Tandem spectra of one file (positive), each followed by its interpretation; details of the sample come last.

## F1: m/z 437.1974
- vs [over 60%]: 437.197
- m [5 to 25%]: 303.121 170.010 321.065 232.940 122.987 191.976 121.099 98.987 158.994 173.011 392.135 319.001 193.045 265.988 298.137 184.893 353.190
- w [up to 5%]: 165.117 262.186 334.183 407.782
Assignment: Tentative composition C24H30NaO6+. This ion alone may not settle the call. It comes off at 30.0 min.

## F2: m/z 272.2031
- vs [over 60%]: 272.202 [precursor]
- s [25 to 60%]: 159.067
- m [5 to 25%]: 172.077 [C11H10NO+ (loss of C7H16)] 173.084 160.074
- w [up to 5%]: 186.091 [C12H12NO+ (loss of C6H14)] 130.065 [C9H8N+ (loss of C9H18O)] 161.071 174.089 146.065 165.038 155.154 104.064 188.109 270.190 117.959 184.074 254.042 158.061 [C10H8NO+ (loss of C8H18)] 200.098 254.251 97.994
Assignment: Tentatively 2-Nonylquinolin-4(1h)-One, CCCCCCCCCc1cc(=O)c2ccccc2[nH]1 (C18H25NO, [M+H]+). Likely class: Quinolines and derivatives. (p = 0.61). It comes off at 30.0 min.
Candidates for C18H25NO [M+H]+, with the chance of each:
2-Nonylquinolin-4(1h)-One, CCCCCCCCCc1cc(=O)c2ccccc2[nH]1 (61%)
3-methyl-2-octyl-1H-quinolin-4-one, CCCCCCCCc1[nH]c2ccccc2c(=O)c1C (4%)
other (35%)

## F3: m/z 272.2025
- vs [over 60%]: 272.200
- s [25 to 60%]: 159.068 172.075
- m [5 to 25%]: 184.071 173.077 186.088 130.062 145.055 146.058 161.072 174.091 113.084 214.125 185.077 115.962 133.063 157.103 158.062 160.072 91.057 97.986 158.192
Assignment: Likely formula C18H25NO ([M+H]+, ion C18H26NO+). It comes off at 30.0 min.

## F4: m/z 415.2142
- vs [over 60%]: 119.087 [C9H11+]
- s [25 to 60%]: 120.087
- m [5 to 25%]: 135.080 [C9H11O+] 104.065 115.057 95.088 113.976 225.133 [C9H21O6+ (loss of C15H10)] 92.057 133.064 [C9H9O+] 167.014 119.061 129.061 324.328 105.073 158.968 111.041 117.063 279.284 270.971 143.013 272.070
Assignment: Tentative composition C24H31O6+. A better scan would help confirm this. (p = 0.72). It comes off at 30.1 min.
Candidates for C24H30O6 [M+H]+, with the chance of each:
Austinoneol, C=C1C2(C)CC3=C(C)C4(C=CC(=O)OC4(C)C)CCC3(C)C1(C(=O)OC)C(=O)C2O (8%)
CCc1ccc(C2OC3COC(c4ccc(CC)cc4)OC3C(C(O)CO)O2)cc1 (5%)
Dimethyldibenzylidene sorbitol, Cc1ccc(C2OC3COC(c4ccc(C)c(C)c4)OC3C(C(O)CO)O2)cc1C (4%)
other (83%)

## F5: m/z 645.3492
- vs [over 60%]: 645.349 [precursor]
- s [25 to 60%]: 499.288 [C24H44NaO9+ (loss of C6H10O4)] 353.229
- m [5 to 25%]: 354.232 315.107 501.283 503.261 [C28H39O8+ (loss of C2H15NaO5)] 171.046 391.308 [C21H43O6+] 240.914 329.157 507.283 287.992 358.199 476.177 355.223 314.095 500.268 239.231 466.266 475.206 478.115
Assignment: Likely formula C30H54O13 ([M+Na]+, ion C30H54NaO13+). A better scan would help confirm this. (p = 0.75). It comes off at 30.3 min.
Candidates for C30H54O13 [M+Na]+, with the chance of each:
CCCCCCCC(CC(=O)O)OC(=O)CC(CCCCC)OC1OC(C)C(O)C(O)C1OC1OC(C)C(O)C(O)C1O (28%)
CCCCCCCC(CC(=O)OC(CCCCC)CC(=O)O)OC1OC(C)C(O)C(O)C1OC1OC(C)C(O)C(O)C1O (3%)
other (69%)

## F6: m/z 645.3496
- vs [over 60%]: 645.349 [precursor]
- s [25 to 60%]: 353.227 475.215 315.104
- m [5 to 25%]: 354.223 476.221 499.290 316.116 329.150 354.248 465.261 159.059 477.224 355.242 437.197 [C17H34NaO11+] 251.155 339.290 376.855 140.965 [CHO8+] 305.711 374.299 500.295
Assignment: Tentative composition C30H54NaO13+. (p = 0.72). It comes off at 30.4 min.
Candidates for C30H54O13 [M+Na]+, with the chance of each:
CCCCCCCC(CC(=O)O)OC(=O)CC(CCCCC)OC1OC(C)C(O)C(O)C1OC1OC(C)C(O)C(O)C1O (14%)
CCCCCCCC(CC(=O)OC(CCCCC)CC(=O)O)OC1OC(C)C(O)C(O)C1OC1OC(C)C(O)C(O)C1O (4%)
other (82%)

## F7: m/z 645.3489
- vs [over 60%]: 645.350 [precursor]
- s [25 to 60%]: 315.107 353.229
- m [5 to 25%]: 354.230 499.292 475.218 466.249 139.009 500.285 391.295 121.018 137.004 333.116 286.992 173.077 [C6H14NaO4+] 183.102 [C10H15O3+] 153.006 465.240 643.582 333.089 540.728 476.222
Assignment: Tentative composition C30H54NaO13+. A better scan would help confirm this. (p = 0.71). It comes off at 30.4 min.

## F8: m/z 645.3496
- vs [over 60%]: 645.349 [precursor]
- s [25 to 60%]: 353.227
- m [5 to 25%]: 315.114 499.287 [C24H44NaO9+ (loss of C6H10O4)] 354.230 475.219 123.011 286.977 550.403 158.964 195.004 371.223 643.576 135.004 [C5H4NaO3+] 183.101 471.168 465.266 500.297 541.298 310.247 311.221 393.326
Assignment: Tentative composition C30H54NaO13+. (p = 0.56). It comes off at 30.4 min.

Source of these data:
Species: Pseudomonas aeruginosa
Acquired on: maXis
Study design: Pseudomonas aeruginosa PAO1 and a phzF2 transposon mutant were profiled by LC-MS/MS to see how the insertion changes specialized metabolite production. Mutant cultures were also supplemented with individual compounds (e.g. phenazines, quorum sensing signals) to test rescue, and the design relates to interkingdom interactions.
Preparation in this study: Bacterial cultures extracted and analysed by LC-MS/MS on a Bruker maXis qTOF.
Sample: strain: PAO1 phzF2 transposon mutant; genotype: phzF2 transposon insertion mutant
Project: Paeruginosa PAO1 - PhzF2 metabolomics
